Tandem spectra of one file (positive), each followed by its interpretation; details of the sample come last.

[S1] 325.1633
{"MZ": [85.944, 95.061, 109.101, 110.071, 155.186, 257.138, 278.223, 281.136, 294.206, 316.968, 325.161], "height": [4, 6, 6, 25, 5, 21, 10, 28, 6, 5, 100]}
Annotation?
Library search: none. No confident formula. Fragments with one fitting formula: 110.071 C5H8N3+, 109.101 C8H13+, 95.061 C5H7N2+. Retention 3.3 min.

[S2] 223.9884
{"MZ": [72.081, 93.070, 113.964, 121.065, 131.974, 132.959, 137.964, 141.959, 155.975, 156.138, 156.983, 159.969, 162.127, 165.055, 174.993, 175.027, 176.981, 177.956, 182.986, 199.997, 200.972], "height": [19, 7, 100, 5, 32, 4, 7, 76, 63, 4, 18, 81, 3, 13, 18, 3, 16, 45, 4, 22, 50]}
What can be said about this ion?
Likely inorganic or metal-containing ion. Retention 3.3 min.

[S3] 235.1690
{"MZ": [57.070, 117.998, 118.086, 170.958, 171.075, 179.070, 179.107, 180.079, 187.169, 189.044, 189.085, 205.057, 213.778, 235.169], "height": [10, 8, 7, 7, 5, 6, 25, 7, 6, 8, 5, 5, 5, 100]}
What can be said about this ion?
Likely formula C15H22O2 ([M+H]+, ion C15H23O2+). Retention 3.3 min.

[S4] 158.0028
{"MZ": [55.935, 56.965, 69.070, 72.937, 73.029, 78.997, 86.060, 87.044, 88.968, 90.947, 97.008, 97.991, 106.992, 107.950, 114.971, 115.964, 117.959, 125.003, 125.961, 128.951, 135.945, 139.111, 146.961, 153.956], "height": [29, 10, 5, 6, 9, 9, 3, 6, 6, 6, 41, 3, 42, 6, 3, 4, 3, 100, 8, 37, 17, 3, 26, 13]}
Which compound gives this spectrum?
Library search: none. No confident formula. Retention 3.3 min.

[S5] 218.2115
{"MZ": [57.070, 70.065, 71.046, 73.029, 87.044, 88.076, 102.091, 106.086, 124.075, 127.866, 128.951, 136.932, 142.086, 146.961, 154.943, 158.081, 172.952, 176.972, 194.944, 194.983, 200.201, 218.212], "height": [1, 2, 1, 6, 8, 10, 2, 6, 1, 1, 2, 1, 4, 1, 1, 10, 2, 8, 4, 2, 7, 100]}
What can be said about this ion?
Ion formula C12H28NO2+; adduct and structure open. Likely class: Fatty Acyls. Retention 3.3 min.
Peaks: m/z 218.212 C12H28NO2+ precursor | m/z 200.201 C12H26NO+ (loss of H2O) | m/z 87.044 C4H7O2+ | m/z 73.029 C3H5O2+ | m/z 57.070 C4H9+

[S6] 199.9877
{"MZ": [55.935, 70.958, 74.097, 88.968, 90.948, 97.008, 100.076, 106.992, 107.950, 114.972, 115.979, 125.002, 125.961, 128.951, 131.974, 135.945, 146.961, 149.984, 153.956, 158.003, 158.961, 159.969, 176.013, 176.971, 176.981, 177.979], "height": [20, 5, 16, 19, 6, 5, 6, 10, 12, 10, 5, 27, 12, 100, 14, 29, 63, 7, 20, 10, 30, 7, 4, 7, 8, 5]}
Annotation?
Likely inorganic or metal-containing ion. Retention 3.3 min.

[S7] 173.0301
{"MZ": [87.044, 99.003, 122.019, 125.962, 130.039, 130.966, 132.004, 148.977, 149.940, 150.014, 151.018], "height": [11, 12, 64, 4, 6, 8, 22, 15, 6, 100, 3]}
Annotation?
Likely inorganic or metal-containing ion. A better scan would help confirm this. Retention 3.4 min.

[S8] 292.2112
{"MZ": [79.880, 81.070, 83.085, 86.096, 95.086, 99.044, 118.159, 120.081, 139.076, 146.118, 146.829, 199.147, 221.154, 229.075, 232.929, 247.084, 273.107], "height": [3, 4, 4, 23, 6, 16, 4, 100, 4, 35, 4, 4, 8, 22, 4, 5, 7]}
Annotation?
Ion formula C14H30NO5+; adduct and structure open. A better scan would help confirm this. Retention 3.4 min.
Peaks: m/z 221.154 C14H21O2+ (loss of H9NO3) | m/z 139.076 C8H11O2+ | m/z 99.044 C5H7O2+ | m/z 95.086 C7H11+

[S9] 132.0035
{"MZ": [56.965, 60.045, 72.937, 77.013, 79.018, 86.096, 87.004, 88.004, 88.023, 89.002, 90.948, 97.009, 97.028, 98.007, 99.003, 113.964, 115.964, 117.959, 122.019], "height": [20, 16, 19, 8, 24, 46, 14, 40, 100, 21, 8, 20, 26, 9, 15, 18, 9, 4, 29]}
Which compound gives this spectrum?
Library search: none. No confident formula. Retention 3.4 min.

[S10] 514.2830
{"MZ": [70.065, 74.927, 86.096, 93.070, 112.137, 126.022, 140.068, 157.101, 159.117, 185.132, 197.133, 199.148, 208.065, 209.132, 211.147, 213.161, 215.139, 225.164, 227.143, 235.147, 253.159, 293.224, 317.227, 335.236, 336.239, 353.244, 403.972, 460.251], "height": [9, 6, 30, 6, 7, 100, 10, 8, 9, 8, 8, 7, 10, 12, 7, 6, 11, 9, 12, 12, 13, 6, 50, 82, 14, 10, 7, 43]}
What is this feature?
[M+H]+ of C26H43NO7S; best candidate, uncertain: 7-oxo-taurodeoxycholate, CC(CCC(=O)NCCS(=O)(=O)O)C1CCC2C3C(=O)CC4CC(O)CCC4(C)C3CC(O)C12C. Retention 3.4 min.
Chance of each structure for C26H43NO7S [M+H]+: 7-oxo-taurodeoxycholate, CC(CCC(=O)NCCS(=O)(=O)O)C1CCC2C3C(=O)CC4CC(O)CCC4(C)C3CC(O)C12C 0.52 | other 0.48
Peaks: m/z 460.251 C26H38NO4S+ (loss of 3 H2O) | m/z 335.236 C24H31O+ | m/z 317.227 C24H29+ | m/z 253.159 C18H21O+ | m/z 227.143 C16H19O+ | m/z 225.164 C17H21+ | m/z 209.132 C16H17+ | m/z 208.065 C7H14NO4S+ | m/z 199.148 C15H19+ | m/z 197.133 C15H17+ | m/z 185.132 C14H17+ | m/z 159.117 C12H15+ | m/z 157.101 C12H13+ | m/z 126.022 C2H8NO3S+ | m/z 93.070 C7H9+ | m/z 86.096 C5H12N+ | m/z 70.065 C4H8N+

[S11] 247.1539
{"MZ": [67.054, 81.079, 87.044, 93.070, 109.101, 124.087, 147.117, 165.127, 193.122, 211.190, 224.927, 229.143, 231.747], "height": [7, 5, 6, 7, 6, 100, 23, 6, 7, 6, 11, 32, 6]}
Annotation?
Ion formula C12H23O5+; adduct and structure open. A better scan would help confirm this. Retention 3.4 min.

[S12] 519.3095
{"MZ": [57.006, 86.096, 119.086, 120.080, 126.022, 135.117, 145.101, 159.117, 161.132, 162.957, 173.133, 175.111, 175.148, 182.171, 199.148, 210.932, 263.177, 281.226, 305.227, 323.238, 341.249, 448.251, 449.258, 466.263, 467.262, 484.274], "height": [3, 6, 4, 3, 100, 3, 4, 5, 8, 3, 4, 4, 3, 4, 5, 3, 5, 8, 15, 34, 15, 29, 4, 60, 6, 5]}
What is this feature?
Likely formula C25H43NO7S ([M+NH4]+, ion C25H47N2O7S+). Likely class: Steroids and steroid derivatives. Retention 3.4 min.
Chance of each structure for C25H43NO7S [M+NH4]+: CC(CC(=O)NCCS(=O)(=O)O)C1CCC2C3C(O)C(O)C4CC(O)CCC4(C)C3CCC12C (in silico) 0.10 | CC(CC(=O)NCCS(=O)(=O)O)C1CCC2C3C(O)CC4CC(O)CCC4(C)C3CC(O)C12C 0.08 | other 0.82
Peaks: m/z 484.274 C25H42NO6S+ (loss of H2O + NH3) | m/z 466.263 C25H40NO5S+ (loss of 2 H2O + NH3) | m/z 448.251 C25H38NO4S+ (loss of H9NO3) | m/z 341.249 C23H33O2+ | m/z 281.226 C21H29+ | m/z 199.148 C15H19+ | m/z 175.111 C12H15O+ | m/z 161.132 C12H17+ | m/z 159.117 C12H15+ | m/z 145.101 C11H13+ | m/z 126.022 C2H8NO3S+ | m/z 86.096 C5H12N+

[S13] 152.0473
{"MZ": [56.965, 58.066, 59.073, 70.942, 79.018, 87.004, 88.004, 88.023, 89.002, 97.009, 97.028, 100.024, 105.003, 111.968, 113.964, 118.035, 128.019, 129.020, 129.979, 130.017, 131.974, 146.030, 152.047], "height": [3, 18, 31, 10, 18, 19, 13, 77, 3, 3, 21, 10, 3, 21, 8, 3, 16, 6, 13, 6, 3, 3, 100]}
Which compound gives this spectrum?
Ion formula probably C6H11KNO+. This ion alone may not settle the call. Retention 3.4 min.

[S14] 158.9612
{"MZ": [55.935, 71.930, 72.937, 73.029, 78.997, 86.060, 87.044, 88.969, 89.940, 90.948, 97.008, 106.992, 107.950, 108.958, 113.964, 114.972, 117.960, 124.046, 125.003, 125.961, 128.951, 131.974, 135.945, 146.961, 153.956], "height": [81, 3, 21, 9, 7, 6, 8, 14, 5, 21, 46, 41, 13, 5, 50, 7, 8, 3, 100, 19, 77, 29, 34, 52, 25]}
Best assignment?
Likely inorganic or metal-containing ion. Retention 3.5 min.

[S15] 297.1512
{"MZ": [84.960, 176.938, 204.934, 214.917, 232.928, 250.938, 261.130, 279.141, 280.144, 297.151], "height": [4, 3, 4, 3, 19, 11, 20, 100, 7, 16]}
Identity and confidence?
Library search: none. Formula candidates: C16H25O3S+, score 0.62. Top candidate: [M+H]+ of C16H24O3S. If C16H25O3S+: fragments: 279.141 C16H23O2S+, 261.130 C16H21OS+. Mass differences fit H2O to 279.141, 2 H2O to 261.130. Retention 3.5 min.

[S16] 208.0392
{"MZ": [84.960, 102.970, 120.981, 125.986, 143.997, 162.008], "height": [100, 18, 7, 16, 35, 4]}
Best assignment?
Reads as calcium adduct ion (CaC7H10N3O2+). Retention 3.5 min.

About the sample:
Source: Mus musculus
MS platform: Q Exactive
Preparation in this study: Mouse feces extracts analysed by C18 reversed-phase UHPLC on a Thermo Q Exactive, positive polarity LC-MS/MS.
Medium: high-fat diet
Material: feces
Study: SEED - Fpr1
